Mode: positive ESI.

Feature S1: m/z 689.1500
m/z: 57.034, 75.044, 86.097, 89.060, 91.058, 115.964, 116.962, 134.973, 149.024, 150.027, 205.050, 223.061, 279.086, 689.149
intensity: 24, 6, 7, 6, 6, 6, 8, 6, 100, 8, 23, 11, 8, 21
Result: Low-mass fragments fit 89.060 C4H9O2+, 86.097 C5H12N+, 75.044 C3H7O2+, 57.034 C3H5O+. RT = 4.3 min

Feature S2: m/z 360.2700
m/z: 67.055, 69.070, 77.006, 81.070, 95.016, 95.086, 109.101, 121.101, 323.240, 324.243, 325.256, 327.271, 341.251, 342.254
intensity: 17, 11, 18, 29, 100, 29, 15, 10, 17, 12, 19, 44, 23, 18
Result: Low-mass fragments fit 121.101 C9H13+, 109.101 C8H13+, 95.086 C7H11+, 81.070 C6H9+, 69.070 C5H9+, 67.055 C5H7+. RT = 4.4 min

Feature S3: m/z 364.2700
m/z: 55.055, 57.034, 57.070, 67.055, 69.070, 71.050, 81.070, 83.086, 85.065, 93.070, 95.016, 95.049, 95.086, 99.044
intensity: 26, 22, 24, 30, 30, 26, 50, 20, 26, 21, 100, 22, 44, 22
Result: Likely formula C18H34O6 ([M+NH4]+, ion C18H38NO6+). Estimated probability 0.98. RT = 4.6 min.
Peak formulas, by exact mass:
55.055: C4H7+
57.034: C3H5O+
57.070: C4H9+
67.055: C5H7+
69.070: C5H9+
71.050: C4H7O+
81.070: C6H9+
83.086: C6H11+
85.065: C5H9O+
93.070: C7H9+
95.049: C6H7O+
95.086: C7H11+
99.044: C5H7O2+

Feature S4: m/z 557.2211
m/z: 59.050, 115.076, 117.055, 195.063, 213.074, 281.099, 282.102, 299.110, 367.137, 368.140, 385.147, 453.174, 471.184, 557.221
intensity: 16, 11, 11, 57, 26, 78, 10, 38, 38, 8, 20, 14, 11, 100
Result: [M+Na]+ of C24H38O13, probably CC(O)CC(=O)OC(C)CC(=O)OC(C)CC(=O)OC(C)CC(=O)OC(C)CC(=O)OC(C)CC(=O)O. Likely class: Carboxylic acids and derivatives. Estimated probability 0.77. RT = 4.3 min.
Peak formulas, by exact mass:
59.050: C3H7O+
115.076: C6H11O2+
117.055: C5H9O3+
195.063: C8H12NaO4+
213.074: C8H14NaO5+
281.099: C12H18NaO6+
299.110: C12H20NaO7+
367.137: C16H24NaO8+
385.147: C16H26NaO9+
557.221: C24H38NaO13+ (precursor)
Chance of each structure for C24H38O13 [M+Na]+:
CC(O)CC(=O)OC(C)CC(=O)OC(C)CC(=O)OC(C)CC(=O)OC(C)CC(=O)OC(C)CC(=O)O: 77%
something else: 23%

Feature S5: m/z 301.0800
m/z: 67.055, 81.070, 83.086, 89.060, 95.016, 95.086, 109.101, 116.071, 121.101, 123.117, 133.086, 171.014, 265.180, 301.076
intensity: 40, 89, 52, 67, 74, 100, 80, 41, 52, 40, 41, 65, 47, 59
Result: Low-mass fragments fit 121.101 C9H13+, 116.071 C5H10NO2+, 95.086 C7H11+, 89.060 C4H9O2+, 83.086 C6H11+, 81.070 C6H9+, 67.055 C5H7+. RT = 4.5 min

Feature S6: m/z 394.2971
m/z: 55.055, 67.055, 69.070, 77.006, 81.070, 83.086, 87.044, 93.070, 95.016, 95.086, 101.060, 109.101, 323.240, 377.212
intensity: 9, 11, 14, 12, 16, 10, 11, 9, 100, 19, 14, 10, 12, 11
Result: Low-mass fragments fit 109.101 C8H13+, 95.086 C7H11+, 93.070 C7H9+, 87.044 C4H7O2+, 83.086 C6H11+, 81.070 C6H9+, 69.070 C5H9+, 67.055 C5H7+, 55.055 C4H7+. RT = 4.5 min

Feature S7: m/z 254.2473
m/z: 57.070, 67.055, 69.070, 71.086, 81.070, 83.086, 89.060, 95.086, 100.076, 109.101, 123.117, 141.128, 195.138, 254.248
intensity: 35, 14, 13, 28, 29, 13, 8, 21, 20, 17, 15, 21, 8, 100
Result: Tentative composition C16H32NO+. Another ion of the same compound would help confirm this. Estimated probability 0.87. RT = 4.6 min.
Peak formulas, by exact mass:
57.070: C4H9+
67.055: C5H7+
69.070: C5H9+
71.086: C5H11+
81.070: C6H9+
83.086: C6H11+
95.086: C7H11+
100.076: C5H10NO+
109.101: C8H13+
123.117: C9H15+
141.128: C9H17O+
254.248: C16H32NO+ (precursor)

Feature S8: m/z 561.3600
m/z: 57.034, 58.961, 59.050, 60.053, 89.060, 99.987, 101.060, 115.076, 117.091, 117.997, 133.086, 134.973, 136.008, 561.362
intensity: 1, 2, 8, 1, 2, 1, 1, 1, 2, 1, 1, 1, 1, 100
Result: Likely formula C27H54O10 ([M+Na]+, ion C27H54NaO10+). Another ion of the same compound would help confirm this. Estimated probability 0.88. RT = 4.6 min.
Peak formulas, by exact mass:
57.034: C3H5O+
59.050: C3H7O+
89.060: C4H9O2+
101.060: C5H9O2+
115.076: C6H11O2+
117.091: C6H13O2+
133.086: C6H13O3+
561.362: C27H54NaO10+ (precursor)

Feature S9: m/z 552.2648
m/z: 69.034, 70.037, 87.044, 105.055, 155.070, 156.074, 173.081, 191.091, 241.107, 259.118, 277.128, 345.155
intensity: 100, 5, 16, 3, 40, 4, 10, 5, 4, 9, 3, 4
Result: [M+NH4]+ of C24H38O13, probably CC(O)CC(=O)OC(C)CC(=O)OC(C)CC(=O)OC(C)CC(=O)OC(C)CC(=O)OC(C)CC(=O)O. Likely class: Carboxylic acids and derivatives. Estimated probability 0.79. RT = 4.3 min.
Peak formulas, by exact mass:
69.034: C4H5O+
87.044: C4H7O2+
155.070: C8H11O3+
173.081: C8H13O4+
191.091: C8H15O5+
241.107: C12H17O5+
259.118: C12H19O6+
Chance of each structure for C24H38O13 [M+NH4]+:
CC(O)CC(=O)OC(C)CC(=O)OC(C)CC(=O)OC(C)CC(=O)OC(C)CC(=O)OC(C)CC(=O)O: 79%
something else: 21%

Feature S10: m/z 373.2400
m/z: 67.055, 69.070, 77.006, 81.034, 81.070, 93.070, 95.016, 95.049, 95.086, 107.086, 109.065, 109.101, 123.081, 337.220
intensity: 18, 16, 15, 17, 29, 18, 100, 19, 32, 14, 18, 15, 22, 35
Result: Tentative formulas, best first: C20H37O4S+ (score 0.33, explains 96%). Precursor loses 2 H2O to 337.220. Low-mass fragments fit 109.101 C8H13+, 107.086 C8H11+, 95.086 C7H11+, 93.070 C7H9+, 81.070 C6H9+, 81.034 C5H5O+, 69.070 C5H9+, 67.055 C5H7+. RT = 4.6 min

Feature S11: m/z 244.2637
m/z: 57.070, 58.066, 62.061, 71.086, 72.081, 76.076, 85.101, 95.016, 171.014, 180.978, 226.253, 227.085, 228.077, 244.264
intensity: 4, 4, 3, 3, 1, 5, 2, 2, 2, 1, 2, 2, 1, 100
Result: Likely formula C15H33NO ([M+H]+, ion C15H34NO+). Estimated probability 0.82. RT = 4.6 min.
Peak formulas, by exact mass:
57.070: C4H9+
58.066: C3H8N+
62.061: C2H8NO+
71.086: C5H11+
72.081: C4H10N+
76.076: C3H10NO+
85.101: C6H13+
226.253: C15H32N+
244.264: C15H34NO+ (precursor)

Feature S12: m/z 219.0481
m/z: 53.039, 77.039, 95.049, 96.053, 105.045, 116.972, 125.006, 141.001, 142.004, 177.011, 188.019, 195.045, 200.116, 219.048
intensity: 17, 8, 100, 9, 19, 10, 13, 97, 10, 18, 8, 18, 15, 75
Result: Tentative composition C12H11O2S+. This spectrum alone may not be enough to confirm it. Estimated probability 0.61. RT = 4.4 min.
Peak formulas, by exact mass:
53.039: C4H5+
77.039: C6H5+
95.049: C6H7O+
125.006: C6H5OS+
141.001: C6H5O2S+
219.048: C12H11O2S+ (precursor)
Chance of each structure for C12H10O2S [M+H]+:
Diphenylsulfone, O=S(=O)(c1ccccc1)c1ccccc1: 49%
something else: 51%

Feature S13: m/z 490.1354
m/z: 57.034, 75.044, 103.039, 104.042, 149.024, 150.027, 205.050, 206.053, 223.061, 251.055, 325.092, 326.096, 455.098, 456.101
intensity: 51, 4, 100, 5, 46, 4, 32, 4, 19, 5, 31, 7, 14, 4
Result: Precursor loses H2O + NH3 to 455.098. Low-mass fragments fit 103.039 C4H7O3+, 57.034 C3H5O+. RT = 4.4 min

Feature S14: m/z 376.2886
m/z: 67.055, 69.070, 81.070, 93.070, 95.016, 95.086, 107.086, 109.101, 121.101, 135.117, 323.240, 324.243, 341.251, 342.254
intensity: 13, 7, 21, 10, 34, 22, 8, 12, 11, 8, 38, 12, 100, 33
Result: Tentative formulas, best first: C20H42NO3S+ (score 0.52, explains 88%). The first would be C20H41NO3S as [M+H]+. Under C20H42NO3S+: assigned ions: 341.251 C20H37O2S+, 323.240 C20H35OS+, 135.117 C10H15+, 121.101 C9H13+, 109.101 C8H13+, 107.086 C8H11+, 95.086 C7H11+, 95.016 C2H7O2S+, 93.070 C7H9+, 81.070 C6H9+, 69.070 C5H9+, 67.055 C5H7+. Precursor loses H2O + NH3 to 341.251. RT = 4.6 min

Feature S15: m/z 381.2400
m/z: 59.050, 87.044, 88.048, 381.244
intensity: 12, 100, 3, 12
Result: Tentative formulas, best first: C18H38O6P+ (score 0.48, explains 91%); C20H33N2O5+ (score 0.26, explains 91%). Low-mass fragments fit 87.044 C4H7O2+, 59.050 C3H7O+. RT = 4.5 min

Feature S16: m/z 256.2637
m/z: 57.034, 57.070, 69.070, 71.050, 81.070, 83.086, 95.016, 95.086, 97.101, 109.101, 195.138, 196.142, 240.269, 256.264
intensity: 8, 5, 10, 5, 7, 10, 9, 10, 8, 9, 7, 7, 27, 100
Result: The ion is C16H34NO+. Estimated probability 1.00. RT = 4.4 min.
Peak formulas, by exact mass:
57.034: C3H5O+
57.070: C4H9+
69.070: C5H9+
71.050: C4H7O+
81.070: C6H9+
83.086: C6H11+
95.086: C7H11+
97.101: C7H13+
109.101: C8H13+
256.264: C16H34NO+ (precursor)

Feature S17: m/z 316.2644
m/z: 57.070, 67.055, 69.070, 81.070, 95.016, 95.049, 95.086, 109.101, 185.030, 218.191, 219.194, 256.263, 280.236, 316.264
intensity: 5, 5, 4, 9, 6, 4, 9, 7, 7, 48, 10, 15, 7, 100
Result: Tentative formulas, best first: C21H34NO+ (score 0.44, explains 68%). Low-mass fragments fit 109.101 C8H13+, 95.086 C7H11+, 81.070 C6H9+, 69.070 C5H9+, 67.055 C5H7+, 57.070 C4H9+. RT = 4.6 min

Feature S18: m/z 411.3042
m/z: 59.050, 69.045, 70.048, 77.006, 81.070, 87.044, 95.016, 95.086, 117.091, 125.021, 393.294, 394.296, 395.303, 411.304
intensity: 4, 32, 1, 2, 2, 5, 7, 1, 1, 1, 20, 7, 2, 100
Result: Tentative formulas, best first: C23H43N2O2S+ (score 0.41, explains 82%). Precursor loses H2O to 393.294. Low-mass fragments fit 87.044 C4H7O2+, 69.045 C3H5N2+, 59.050 C3H7O+. RT = 4.4 min

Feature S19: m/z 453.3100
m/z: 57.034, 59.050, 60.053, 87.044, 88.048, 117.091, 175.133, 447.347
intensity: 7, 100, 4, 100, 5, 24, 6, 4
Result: Tentative composition C22H45O9+. Estimated probability 0.54. RT = 4.5 min.
Peak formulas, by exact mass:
57.034: C3H5O+
59.050: C3H7O+
87.044: C4H7O2+
117.091: C6H13O2+
175.133: C9H19O3+
Chance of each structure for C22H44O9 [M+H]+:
CC(O)COC(C)COC(C)COC(C)COC(C)COC(C)COC(C)COC=O (in silico): 13%
something else: 87%

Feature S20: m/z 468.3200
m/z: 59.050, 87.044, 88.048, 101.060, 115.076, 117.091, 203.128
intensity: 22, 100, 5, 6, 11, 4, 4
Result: Likely formula C22H42O9 ([M+NH4]+, ion C22H46NO9+). Estimated probability 0.71. RT = 4.6 min.
Peak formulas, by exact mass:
59.050: C3H7O+
87.044: C4H7O2+
101.060: C5H9O2+
115.076: C6H11O2+
117.091: C6H13O2+

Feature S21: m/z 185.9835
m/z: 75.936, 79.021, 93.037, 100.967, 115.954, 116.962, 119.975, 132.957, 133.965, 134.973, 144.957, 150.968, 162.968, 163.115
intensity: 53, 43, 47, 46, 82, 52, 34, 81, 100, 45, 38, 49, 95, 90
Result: Reads as inorganic or metal-containing ion. Estimated probability 0.80. RT = 4.6 min

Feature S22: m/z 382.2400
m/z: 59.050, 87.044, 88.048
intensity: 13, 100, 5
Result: Tentative formulas, best first: C21H36NO3S+ (score 0.20, explains 81%); C24H32NO3+ (score 0.19, explains 81%). Low-mass fragments fit 87.044 C4H7O2+, 59.050 C3H7O+. RT = 4.4 min

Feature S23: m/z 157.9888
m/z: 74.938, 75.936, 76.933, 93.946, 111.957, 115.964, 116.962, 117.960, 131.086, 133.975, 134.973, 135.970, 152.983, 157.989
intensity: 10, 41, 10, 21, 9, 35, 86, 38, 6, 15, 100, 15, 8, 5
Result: Reads as inorganic or metal-containing ion. Estimated probability 0.80. RT = 4.5 min

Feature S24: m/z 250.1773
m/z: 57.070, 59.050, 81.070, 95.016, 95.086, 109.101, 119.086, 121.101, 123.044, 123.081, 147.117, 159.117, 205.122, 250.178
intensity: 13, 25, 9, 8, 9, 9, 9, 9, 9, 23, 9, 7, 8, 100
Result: [M+Na]+ of C13H25NO2; a weak lead is 13-aminotridec-8-enoic acid, NCCCCC=CCCCCCCC(=O)O or something close to it. Likely class: Fatty Acyls. Another ion of the same compound would help confirm this. Estimated probability 0.55. RT = 4.3 min.
Peak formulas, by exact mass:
57.070: C4H9+
59.050: C3H7O+
81.070: C6H9+
95.086: C7H11+
109.101: C8H13+
119.086: C9H11+
121.101: C9H13+
123.081: C8H11O+
147.117: C11H15+
159.117: C12H15+
250.178: C13H25NNaO2+ (precursor)

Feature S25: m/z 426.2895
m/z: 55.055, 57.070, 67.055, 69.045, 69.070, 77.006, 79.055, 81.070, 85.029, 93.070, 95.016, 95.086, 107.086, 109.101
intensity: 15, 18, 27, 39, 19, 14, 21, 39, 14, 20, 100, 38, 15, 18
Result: Low-mass fragments fit 109.101 C8H13+, 107.086 C8H11+, 95.086 C7H11+, 93.070 C7H9+, 85.029 C4H5O2+, 81.070 C6H9+, 79.055 C6H7+, 69.070 C5H9+, 69.045 C3H5N2+, 67.055 C5H7+, 57.070 C4H9+, 55.055 C4H7+. RT = 4.6 min

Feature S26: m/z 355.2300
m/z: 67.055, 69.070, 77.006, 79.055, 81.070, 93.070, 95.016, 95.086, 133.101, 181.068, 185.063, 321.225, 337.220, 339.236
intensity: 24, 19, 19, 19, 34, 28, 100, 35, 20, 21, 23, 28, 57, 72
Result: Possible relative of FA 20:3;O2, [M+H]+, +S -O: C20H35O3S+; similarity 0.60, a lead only. Tentative formulas, best first: C20H35O3S+ (score 0.66, explains 96%). Under C20H35O3S+: peaks explained: 337.220 C20H33O2S+, 185.063 C9H13O2S+, 181.068 C10H13OS+, 133.101 C10H13+, 95.086 C7H11+, 95.016 C2H7O2S+, 93.070 C7H9+, 81.070 C6H9+, 79.055 C6H7+, 77.006 C2H5OS+, 69.070 C5H9+, 67.055 C5H7+. Precursor loses H2O to 337.220. RT = 4.5 min

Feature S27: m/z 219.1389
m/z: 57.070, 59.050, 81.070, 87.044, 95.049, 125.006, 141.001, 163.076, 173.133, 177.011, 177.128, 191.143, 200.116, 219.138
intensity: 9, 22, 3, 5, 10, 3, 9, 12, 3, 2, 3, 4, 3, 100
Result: Tentative composition C14H19O2+. Estimated probability 0.71. RT = 4.5 min.
Peak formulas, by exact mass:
57.070: C4H9+
59.050: C3H7O+
81.070: C6H9+
87.044: C4H7O2+
95.049: C6H7O+
163.076: C10H11O2+
173.133: C13H17+
177.128: C12H17O+
191.143: C13H19O+
219.138: C14H19O2+ (precursor)

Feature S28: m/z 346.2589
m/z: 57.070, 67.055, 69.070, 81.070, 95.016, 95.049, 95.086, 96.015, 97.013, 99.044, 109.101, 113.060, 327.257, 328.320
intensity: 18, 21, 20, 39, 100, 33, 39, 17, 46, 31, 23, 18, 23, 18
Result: The ion is C18H36NO5+. Another ion of the same compound would help confirm this. Estimated probability 0.94. RT = 4.6 min.
Peak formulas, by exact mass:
57.070: C4H9+
67.055: C5H7+
69.070: C5H9+
81.070: C6H9+
95.049: C6H7O+
95.086: C7H11+
97.013: CH5O5+
99.044: C5H7O2+
109.101: C8H13+
113.060: C6H9O2+

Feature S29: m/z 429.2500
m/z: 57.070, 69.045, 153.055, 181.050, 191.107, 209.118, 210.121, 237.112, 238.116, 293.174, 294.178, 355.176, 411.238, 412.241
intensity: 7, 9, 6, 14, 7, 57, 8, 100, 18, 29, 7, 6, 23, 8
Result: Likely formula C22H36O8 ([M+H]+, ion C22H37O8+). Estimated probability 0.89. RT = 4.3 min.
Peak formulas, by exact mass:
57.070: C4H9+
153.055: C8H9O3+
181.050: C9H9O4+
191.107: C12H15O2+
209.118: C12H17O3+
237.112: C13H17O4+
293.174: C17H25O4+
355.176: C18H27O7+
411.238: C22H35O7+

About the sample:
Acquired on: Q Exactive
Preparation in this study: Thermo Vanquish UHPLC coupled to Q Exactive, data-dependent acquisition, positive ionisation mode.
Method: Q Exactive, Vanquish, DDA, positive mode
Title: cyclic peptide 94NPD2 - positive mode
